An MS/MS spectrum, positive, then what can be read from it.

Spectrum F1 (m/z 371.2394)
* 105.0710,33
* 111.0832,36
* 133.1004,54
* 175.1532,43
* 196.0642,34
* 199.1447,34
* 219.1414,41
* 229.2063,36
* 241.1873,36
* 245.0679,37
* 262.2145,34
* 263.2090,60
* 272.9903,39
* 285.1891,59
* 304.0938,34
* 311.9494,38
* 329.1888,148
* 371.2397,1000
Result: Best ion formula, uncertain: C18H36NaO6+. A better scan would help confirm this. tR 289 s.

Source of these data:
Organism or sample type: Atta texana
Instrument: maXis
Setting: fungus garden layer A
Method: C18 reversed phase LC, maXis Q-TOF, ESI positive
Extract: dichloromethane-methanol (2:1)
Material: fungus garden
Data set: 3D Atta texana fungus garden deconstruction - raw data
